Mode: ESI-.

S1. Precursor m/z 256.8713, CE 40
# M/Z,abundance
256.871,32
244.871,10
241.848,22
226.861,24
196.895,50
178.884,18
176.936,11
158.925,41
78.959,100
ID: Likely inorganic or metal-containing ion. Retention 14.3 min.

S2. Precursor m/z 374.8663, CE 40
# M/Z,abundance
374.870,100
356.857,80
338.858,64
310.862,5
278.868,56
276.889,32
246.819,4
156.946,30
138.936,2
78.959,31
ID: Likely inorganic or metal-containing ion. The spectrum may be mixed. Retention 14.3 min.

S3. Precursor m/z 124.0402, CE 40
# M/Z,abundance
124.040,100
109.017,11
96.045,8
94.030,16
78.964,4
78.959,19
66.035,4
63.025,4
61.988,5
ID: Ion formula C6H6NO2-; adduct and structure open. Retention 14.3 min.
Peaks: 124.040: C6H6NO2- (precursor); 109.017: C5H3NO2-•; 96.045: C5H6NO-; 94.030: C5H4NO-; 66.035: C4H4N-; 63.025: C5H3-

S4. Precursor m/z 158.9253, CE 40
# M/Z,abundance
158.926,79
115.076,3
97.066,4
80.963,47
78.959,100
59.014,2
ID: Likely inorganic or metal-containing ion. Retention 14.3 min.

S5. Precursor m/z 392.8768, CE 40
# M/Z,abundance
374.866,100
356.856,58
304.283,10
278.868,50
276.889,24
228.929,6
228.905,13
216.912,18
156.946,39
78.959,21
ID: Likely inorganic or metal-containing ion. Retention 14.3 min.

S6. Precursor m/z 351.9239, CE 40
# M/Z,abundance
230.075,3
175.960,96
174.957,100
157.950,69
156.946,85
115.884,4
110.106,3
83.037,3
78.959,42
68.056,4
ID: Likely inorganic or metal-containing ion. Retention 14.3 min.

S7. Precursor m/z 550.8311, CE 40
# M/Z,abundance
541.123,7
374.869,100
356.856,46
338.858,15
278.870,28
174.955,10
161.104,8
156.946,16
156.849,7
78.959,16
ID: Likely inorganic or metal-containing ion. Retention 14.3 min.

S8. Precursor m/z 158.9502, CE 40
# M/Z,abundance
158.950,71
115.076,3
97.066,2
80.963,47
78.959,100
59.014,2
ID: Likely inorganic or metal-containing ion. The spectrum may be mixed. Retention 14.3 min.

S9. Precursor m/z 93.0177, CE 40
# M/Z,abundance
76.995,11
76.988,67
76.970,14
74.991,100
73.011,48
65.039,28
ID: Mass differences fit HF to 73.011. The spectrum may be mixed. Retention 14.3 min.

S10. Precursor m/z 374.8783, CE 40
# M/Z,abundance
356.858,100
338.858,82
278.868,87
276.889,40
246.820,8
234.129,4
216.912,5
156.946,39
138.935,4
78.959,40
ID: Likely inorganic or metal-containing ion. The spectrum may be mixed. Retention 14.3 min.

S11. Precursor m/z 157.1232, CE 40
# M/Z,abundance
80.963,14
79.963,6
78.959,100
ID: Best ion formula, uncertain: C9H17O2-. Some main peaks are unassigned, so the spectrum may be mixed. The spectrum may be mixed. Retention 14.3 min.

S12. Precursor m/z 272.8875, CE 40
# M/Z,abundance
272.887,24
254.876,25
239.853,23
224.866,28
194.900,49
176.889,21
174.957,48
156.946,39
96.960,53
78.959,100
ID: Likely inorganic or metal-containing ion. Retention 14.3 min.

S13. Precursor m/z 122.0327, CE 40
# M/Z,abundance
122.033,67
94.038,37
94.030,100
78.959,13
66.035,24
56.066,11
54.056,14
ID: Mass differences fit CO to 94.038. Retention 14.3 min.

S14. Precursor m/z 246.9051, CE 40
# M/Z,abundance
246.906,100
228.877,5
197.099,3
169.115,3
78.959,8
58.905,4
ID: Likely inorganic or metal-containing ion. Retention 14.3 min.

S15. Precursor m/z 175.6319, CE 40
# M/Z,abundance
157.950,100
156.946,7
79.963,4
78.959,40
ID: Likely inorganic or metal-containing ion. The spectrum may be mixed. Retention 14.3 min.

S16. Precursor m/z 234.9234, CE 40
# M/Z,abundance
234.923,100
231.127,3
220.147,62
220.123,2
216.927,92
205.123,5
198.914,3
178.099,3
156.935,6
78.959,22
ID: Likely inorganic or metal-containing ion. The spectrum may be mixed. Retention 14.3 min.

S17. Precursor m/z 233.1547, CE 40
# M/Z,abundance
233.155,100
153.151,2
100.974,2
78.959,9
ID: Best ion formula, uncertain: C15H21O2-. Retention 14.3 min.

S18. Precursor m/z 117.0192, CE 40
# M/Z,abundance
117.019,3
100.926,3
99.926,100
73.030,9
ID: Ion formula C4H5O4-; adduct and structure open. The spectrum may be mixed. Retention 14.3 min.

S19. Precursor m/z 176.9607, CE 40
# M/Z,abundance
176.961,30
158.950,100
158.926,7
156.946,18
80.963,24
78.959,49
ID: Likely inorganic or metal-containing ion. Retention 14.3 min.

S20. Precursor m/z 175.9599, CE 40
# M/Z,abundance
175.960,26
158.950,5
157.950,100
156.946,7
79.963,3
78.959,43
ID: Best ion formula, uncertain: CH5O6P2-. The selected precursor is its M+1 isotope peak. Retention 14.3 min.

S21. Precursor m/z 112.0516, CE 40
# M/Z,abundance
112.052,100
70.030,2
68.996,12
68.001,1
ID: Ion formula C4H6N3O-; adduct and structure open. Retention 14.3 min.

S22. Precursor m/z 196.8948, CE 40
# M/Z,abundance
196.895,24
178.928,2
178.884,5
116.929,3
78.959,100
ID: Likely inorganic or metal-containing ion. The spectrum may be mixed. Retention 14.4 min.

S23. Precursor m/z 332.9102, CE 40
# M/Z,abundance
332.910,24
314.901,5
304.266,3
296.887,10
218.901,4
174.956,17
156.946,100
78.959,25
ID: Likely inorganic or metal-containing ion. Retention 14.4 min.

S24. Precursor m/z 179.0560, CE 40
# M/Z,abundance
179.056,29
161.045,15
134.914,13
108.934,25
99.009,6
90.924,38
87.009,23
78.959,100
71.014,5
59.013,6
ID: Ion formula C6H11O6-; adduct and structure open. Some main peaks are unassigned, so the spectrum may be mixed. Retention 14.4 min.

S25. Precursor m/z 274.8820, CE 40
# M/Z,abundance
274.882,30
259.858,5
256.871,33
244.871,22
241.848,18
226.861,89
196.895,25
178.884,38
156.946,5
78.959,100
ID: Likely inorganic or metal-containing ion. Retention 14.4 min.

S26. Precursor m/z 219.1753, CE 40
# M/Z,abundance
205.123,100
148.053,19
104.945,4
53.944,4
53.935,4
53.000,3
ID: Best ion formula, uncertain: C15H23O-. Some main peaks are unassigned, so the spectrum may be mixed. Retention 14.4 min.

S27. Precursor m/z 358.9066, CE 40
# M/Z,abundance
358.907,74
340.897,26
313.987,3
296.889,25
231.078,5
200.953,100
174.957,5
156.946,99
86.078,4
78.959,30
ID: Likely inorganic or metal-containing ion. Retention 14.4 min.

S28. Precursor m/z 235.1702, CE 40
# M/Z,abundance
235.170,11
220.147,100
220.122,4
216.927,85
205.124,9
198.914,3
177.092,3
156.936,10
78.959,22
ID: Ion C15H23O2-, likely [M-H]- of C15H24O2; structure open. The spectrum may be mixed. Retention 14.4 min.

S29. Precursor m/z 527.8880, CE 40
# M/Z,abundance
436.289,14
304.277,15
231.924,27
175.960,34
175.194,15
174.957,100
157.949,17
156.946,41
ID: Likely inorganic or metal-containing ion. Retention 14.4 min.

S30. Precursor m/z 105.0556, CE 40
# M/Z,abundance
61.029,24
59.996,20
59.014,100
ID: Tentatively Diethylene glycol, OCCOCCO or a related isomer (C4H10O3, [M-H]-). Retention 14.4 min.
Possible structures for C4H10O3 [M-H]- (probability): Diethylene glycol, OCCOCCO, p=49%; not listed, p=51%
Peaks: 61.029: C2H5O2-; 59.014: C2H3O2-

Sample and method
Acquired on: Thermo Q Exactive HF-X Orbitrap
Preparation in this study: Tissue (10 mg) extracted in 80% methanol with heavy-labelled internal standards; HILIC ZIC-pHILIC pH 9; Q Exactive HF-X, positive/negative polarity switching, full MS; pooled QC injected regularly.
Run type: pooled QC
Method: data-dependent MS/MS, negative mode
Run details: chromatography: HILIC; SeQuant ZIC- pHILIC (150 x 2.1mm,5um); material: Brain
Project: Balancing brain metabolic states during sickness and recovery sleep
Accession: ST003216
